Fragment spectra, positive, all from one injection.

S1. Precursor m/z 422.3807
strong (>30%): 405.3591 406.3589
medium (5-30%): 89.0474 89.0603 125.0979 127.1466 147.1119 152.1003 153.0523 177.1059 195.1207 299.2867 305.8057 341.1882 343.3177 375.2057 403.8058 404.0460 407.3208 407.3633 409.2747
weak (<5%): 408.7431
Best ion formula, uncertain: C23H52NO5+. This scan alone may not settle the call. Retention time: 464 s.
Ranked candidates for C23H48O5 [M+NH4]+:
- 2-[2-[2-(2-pentadecoxyethoxy)ethoxy]ethoxy]ethanol, CCCCCCCCCCCCCCCOCCOCCOCCOCCO: 29%
- none of these: 71%
Peaks:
- m/z 125.0979 C8H13O+
- m/z 127.1466 C9H19+
- m/z 195.1207 C8H19O5+
- m/z 343.3177 C21H43O3+ loss of C2H9NO2
- m/z 405.3591 C23H49O5+ loss of NH3

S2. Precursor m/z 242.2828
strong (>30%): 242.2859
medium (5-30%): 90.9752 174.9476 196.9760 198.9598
Best ion formula, uncertain: C16H36N+. Retention time: 595 s.

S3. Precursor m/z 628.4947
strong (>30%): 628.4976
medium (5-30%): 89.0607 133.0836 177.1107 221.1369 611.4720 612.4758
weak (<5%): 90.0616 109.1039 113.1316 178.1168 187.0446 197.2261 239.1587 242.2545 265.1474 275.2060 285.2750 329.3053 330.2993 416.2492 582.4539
Best ion formula, uncertain: C32H70NO10+. This scan alone may not settle the call. Retention time: 435 s.

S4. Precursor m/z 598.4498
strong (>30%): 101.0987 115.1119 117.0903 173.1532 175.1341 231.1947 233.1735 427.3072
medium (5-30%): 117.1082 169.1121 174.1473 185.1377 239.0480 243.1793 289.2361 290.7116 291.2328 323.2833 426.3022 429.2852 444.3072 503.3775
Best ion formula, uncertain: C30H64NO10+. This scan alone may not settle the call. Retention time: 523 s.
Peaks:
- m/z 115.1119 C7H15O+
- m/z 117.0903 C6H13O2+
- m/z 173.1532 C10H21O2+
- m/z 174.1473 C9H20NO2+
- m/z 175.1341 C9H19O3+
- m/z 231.1947 C13H27O3+
- m/z 233.1735 C12H25O4+
- m/z 289.2361 C16H33O4+
- m/z 291.2328 C19H31O2+
- m/z 426.3022 C20H44NO8+

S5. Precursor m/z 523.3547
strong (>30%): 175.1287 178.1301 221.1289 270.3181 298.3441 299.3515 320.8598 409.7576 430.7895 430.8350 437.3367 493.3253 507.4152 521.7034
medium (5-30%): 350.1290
Best ion formula, uncertain: C28H52NaO7+. This ion alone may not settle the call. Retention time: 469 s.

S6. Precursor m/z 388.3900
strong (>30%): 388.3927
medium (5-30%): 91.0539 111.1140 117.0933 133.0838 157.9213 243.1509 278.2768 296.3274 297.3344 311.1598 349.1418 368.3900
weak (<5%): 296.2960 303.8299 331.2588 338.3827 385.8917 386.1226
Best ion formula, uncertain: C27H50N+. This scan alone may not settle the call. Retention time: 453 s.

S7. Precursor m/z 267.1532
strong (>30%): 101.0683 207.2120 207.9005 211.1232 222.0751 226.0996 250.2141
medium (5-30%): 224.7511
Best ion formula, uncertain: C13H24NaO4+. This scan alone may not settle the call. Retention time: 576 s.

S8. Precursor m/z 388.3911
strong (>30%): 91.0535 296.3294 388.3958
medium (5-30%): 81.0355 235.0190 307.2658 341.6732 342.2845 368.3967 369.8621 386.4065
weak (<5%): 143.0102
Tentatively N-Benzyldimethylstearyl ammonium, CCCCCCCCCCCCCCCCCC[N+](C)(C)Cc1ccccc1 or a related isomer (C27H50N, [M]+). Retention time: 454 s.

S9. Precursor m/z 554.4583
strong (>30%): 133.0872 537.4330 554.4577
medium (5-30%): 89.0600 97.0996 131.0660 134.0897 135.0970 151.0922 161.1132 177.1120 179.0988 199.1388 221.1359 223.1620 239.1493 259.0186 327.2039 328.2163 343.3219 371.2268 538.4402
Ion formula C29H64NO8+; adduct and structure open. This scan alone may not settle the call. Retention time: 457 s.

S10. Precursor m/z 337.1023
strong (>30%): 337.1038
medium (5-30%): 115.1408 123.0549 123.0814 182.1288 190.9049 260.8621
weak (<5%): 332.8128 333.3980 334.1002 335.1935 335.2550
Best ion formula, uncertain: C18H18NaO5+. This ion alone may not settle the call. Retention time: 551 s.

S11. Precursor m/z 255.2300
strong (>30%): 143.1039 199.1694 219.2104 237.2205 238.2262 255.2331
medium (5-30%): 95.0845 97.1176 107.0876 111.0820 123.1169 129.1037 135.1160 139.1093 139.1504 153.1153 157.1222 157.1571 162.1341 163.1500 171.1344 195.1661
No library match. Formula: undetermined. Losses from the precursor: H2O to 237.2205, 2 H2O to 219.2104, C4H8 to 199.1694. Retention time: 431 s.

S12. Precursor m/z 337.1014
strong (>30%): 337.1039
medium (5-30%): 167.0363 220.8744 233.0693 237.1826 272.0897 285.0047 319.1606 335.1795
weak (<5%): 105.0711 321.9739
Best ion formula, uncertain: C18H18NaO5+. This ion alone may not settle the call. Retention time: 445 s.

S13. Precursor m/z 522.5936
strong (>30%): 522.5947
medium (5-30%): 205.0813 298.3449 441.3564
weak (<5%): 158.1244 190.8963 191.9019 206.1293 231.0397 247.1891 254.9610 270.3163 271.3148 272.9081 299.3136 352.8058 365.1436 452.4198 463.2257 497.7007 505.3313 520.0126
Best ion formula, uncertain: C36H76N+. This scan alone may not settle the call. Retention time: 507 s.

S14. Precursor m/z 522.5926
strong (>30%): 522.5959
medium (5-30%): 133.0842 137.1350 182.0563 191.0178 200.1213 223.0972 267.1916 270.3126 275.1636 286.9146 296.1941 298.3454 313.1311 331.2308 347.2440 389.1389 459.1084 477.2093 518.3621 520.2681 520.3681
Best ion formula, uncertain: C36H76N+. This scan alone may not settle the call. Much of the strong signal is not assigned to this ion. Retention time: 471 s.

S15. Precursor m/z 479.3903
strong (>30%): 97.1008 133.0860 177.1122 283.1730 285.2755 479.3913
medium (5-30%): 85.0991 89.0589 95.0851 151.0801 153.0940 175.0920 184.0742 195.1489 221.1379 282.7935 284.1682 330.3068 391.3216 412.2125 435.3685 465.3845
Best ion formula, uncertain: C26H55O7+. Retention time: 441 s.

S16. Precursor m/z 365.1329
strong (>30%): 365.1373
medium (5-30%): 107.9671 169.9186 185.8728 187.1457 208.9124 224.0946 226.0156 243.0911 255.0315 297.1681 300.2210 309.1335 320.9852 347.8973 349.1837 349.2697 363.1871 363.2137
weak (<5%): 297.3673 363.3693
Best ion formula, uncertain: C20H22NaO5+. This ion alone may not settle the call. Retention time: 569 s.

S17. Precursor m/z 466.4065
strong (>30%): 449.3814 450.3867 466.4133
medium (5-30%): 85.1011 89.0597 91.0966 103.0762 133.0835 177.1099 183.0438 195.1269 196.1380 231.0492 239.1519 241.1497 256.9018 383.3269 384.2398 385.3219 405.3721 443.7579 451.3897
Best ion formula, uncertain: C25H56NO6+. This ion alone may not settle the call. Retention time: 462 s.

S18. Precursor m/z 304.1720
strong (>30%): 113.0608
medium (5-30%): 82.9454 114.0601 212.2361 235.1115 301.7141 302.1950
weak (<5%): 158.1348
Best ion formula, uncertain: C14H26NO6+. This scan alone may not settle the call. Retention time: 591 s.

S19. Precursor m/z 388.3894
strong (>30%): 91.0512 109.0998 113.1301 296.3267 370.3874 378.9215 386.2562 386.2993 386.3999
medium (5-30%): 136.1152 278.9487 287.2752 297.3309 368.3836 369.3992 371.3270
Best ion formula, uncertain: C27H50N+. This scan alone may not settle the call. Retention time: 448 s.

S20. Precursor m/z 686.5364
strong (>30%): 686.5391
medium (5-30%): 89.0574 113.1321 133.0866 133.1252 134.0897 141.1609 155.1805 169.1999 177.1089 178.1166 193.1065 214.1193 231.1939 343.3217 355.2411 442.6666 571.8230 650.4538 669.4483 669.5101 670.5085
Best ion formula, uncertain: C35H76NO11+. This scan alone may not settle the call. Retention time: 455 s.

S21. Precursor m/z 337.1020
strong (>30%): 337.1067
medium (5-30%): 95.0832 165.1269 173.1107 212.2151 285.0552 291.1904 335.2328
Best ion formula, uncertain: C18H18NaO5+. This ion alone may not settle the call. Retention time: 448 s.

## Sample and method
Organism: Homo sapiens
MS platform: maXis
Study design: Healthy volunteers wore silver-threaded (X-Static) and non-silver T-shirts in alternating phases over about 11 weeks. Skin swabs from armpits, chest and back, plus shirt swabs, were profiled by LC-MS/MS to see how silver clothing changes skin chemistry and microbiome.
Material: skin swab, armpit
Method: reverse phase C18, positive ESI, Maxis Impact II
Time: Week 4
Clinical group: healthy
Title: Lululemon clothes study
Repository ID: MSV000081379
